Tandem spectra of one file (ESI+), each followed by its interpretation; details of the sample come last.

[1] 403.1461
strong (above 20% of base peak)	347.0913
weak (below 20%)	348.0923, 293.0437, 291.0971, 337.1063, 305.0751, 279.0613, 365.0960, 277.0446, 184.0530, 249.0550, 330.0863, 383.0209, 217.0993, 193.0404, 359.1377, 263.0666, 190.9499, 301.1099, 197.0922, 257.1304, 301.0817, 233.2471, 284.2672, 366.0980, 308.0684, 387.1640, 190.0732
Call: Tentative formulas, best first: C20H23N2O7+ (84% of fragment height). It comes off at 6.4 min.

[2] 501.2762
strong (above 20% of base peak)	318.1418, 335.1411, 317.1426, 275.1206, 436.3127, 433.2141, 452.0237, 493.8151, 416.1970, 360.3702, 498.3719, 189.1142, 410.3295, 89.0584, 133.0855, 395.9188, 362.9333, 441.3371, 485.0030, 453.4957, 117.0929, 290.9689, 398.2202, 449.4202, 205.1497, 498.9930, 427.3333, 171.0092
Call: Mass differences fit C5H8 to 433.2141. Low-mass fragments fit 117.0929 C6H13O2+, 89.0584 C4H9O2+. Possible markers: 89.0584 (polyethylene glycol unit). It comes off at 6.0 min.

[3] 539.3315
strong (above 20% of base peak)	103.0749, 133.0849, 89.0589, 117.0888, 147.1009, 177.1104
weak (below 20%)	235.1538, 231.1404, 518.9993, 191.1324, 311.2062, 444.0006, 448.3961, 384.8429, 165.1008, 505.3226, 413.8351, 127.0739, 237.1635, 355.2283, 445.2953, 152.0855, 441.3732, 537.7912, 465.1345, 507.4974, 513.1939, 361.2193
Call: Low-mass fragments fit 89.0589 C4H9O2+. Possible markers: 89.0589 (polyethylene glycol unit). It comes off at 4.9 min.

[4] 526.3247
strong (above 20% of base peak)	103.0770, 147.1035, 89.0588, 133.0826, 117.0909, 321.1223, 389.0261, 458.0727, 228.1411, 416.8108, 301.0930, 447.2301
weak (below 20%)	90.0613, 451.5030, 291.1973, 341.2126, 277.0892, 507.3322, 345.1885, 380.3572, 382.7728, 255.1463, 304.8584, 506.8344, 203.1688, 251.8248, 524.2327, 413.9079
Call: Low-mass fragments fit 103.0770 C5H11O2+, 89.0588 C4H9O2+. Possible markers: 89.0588 (polyethylene glycol unit). It comes off at 4.9 min.

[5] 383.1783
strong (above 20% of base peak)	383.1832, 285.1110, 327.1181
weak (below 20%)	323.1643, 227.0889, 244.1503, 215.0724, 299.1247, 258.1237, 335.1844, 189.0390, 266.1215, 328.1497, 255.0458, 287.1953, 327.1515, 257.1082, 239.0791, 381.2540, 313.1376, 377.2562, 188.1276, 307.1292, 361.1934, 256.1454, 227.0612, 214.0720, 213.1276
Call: Mass differences fit C4H8 to 327.1181. Tentative formulas, best first: C22H24FN2O3+ (82% of fragment height). It comes off at 6.3 min.

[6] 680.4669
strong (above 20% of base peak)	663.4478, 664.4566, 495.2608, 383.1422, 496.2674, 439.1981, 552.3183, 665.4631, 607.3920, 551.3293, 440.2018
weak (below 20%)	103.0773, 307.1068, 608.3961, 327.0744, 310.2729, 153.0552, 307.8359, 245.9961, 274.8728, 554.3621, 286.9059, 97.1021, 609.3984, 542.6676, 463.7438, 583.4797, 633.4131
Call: Low-mass fragments fit 103.0773 C5H11O2+, 97.1021 C7H13+. It comes off at 9.0 min.

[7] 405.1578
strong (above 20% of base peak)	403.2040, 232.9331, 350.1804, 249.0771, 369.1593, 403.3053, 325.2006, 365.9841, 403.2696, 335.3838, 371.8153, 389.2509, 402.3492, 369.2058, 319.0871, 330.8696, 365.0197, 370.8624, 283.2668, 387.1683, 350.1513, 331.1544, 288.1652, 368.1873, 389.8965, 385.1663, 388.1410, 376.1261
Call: Mass differences fit C2H2O3 to 331.1544, SO3 to 325.2006. It comes off at 6.3 min.

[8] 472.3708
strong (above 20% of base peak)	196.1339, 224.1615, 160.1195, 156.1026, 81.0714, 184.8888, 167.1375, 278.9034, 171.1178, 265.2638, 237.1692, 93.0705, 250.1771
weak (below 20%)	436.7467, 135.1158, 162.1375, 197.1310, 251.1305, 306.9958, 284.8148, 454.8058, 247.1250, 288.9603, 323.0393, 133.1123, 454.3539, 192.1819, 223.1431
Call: Low-mass fragments fit 93.0705 C7H9+, 81.0714 C6H9+. It comes off at 8.2 min.

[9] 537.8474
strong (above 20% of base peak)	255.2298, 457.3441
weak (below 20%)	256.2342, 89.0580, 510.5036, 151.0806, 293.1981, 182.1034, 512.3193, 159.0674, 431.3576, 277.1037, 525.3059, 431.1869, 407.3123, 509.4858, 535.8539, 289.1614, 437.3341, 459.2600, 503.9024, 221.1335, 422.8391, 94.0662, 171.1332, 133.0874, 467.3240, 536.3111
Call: Low-mass fragments fit 94.0662 C6H8N+, 89.0580 C4H9O2+. It comes off at 7.1 min.

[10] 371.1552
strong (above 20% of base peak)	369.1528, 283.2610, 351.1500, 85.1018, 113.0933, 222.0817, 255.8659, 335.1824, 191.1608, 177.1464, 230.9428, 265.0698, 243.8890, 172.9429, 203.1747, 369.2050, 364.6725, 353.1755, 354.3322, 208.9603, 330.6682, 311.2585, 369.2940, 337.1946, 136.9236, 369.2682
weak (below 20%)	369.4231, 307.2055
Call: Mass differences fit HF to 351.1500. Low-mass fragments fit 85.1018 C6H13+. It comes off at 6.2 min.

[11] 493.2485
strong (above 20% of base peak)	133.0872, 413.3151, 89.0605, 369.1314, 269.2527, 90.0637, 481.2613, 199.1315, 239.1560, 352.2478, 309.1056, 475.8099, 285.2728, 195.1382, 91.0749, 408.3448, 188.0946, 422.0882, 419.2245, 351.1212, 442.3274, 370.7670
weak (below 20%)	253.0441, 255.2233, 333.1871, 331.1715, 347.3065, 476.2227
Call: Mass differences fit NH3 to 476.2227. Low-mass fragments fit 91.0749 C4H11O2+, 89.0605 C4H9O2+. Possible markers: 89.0605 (polyethylene glycol unit). It comes off at 7.1 min.

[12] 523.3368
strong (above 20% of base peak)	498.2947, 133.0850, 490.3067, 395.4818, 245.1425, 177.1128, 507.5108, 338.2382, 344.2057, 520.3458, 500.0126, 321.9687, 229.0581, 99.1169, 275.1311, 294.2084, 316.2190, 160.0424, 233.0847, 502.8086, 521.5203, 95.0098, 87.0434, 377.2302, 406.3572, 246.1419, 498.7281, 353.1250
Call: Low-mass fragments fit 99.1169 C7H15+, 87.0434 C4H7O2+. It comes off at 6.5 min.

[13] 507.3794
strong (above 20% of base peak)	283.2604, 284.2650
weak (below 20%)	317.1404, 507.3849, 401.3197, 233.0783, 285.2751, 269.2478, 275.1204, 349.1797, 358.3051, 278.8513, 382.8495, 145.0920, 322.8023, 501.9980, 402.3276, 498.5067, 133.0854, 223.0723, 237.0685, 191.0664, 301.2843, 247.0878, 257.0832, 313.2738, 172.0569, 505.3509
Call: Tentative formulas, best first: C27H56O6P+ (65% of fragment height). It comes off at 7.3 min.

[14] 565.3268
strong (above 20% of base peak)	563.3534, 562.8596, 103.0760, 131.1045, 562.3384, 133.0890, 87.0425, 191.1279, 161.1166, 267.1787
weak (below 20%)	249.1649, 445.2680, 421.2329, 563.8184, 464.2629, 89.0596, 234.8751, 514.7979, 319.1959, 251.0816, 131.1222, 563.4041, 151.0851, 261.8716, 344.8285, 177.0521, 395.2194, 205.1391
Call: Low-mass fragments fit 89.0596 C4H9O2+, 87.0425 C4H7O2+. Possible markers: 89.0596 (polyethylene glycol unit). It comes off at 4.7 min.

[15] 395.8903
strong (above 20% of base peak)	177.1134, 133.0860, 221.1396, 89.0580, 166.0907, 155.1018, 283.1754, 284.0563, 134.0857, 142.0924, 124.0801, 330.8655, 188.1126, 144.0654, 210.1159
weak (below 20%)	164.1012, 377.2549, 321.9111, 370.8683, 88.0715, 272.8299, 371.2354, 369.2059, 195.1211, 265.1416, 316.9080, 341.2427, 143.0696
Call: Low-mass fragments fit 89.0580 C4H9O2+. Possible markers: 89.0580 (polyethylene glycol unit). It comes off at 3.6 min.

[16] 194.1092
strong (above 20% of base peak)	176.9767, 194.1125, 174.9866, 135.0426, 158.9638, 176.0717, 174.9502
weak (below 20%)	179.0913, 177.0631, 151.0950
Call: Likely inorganic or metal-containing ion. A better scan would help confirm this. It comes off at 5.0 min.

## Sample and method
Sample origin: Homo sapiens
Instrument: maXis
Run details: material: facial skin swab; clinical group: healthy; method: C18 reverse phase, ESI positive, maXis; extract: ethanol-water 1:1
Study: Shiseido skin samples
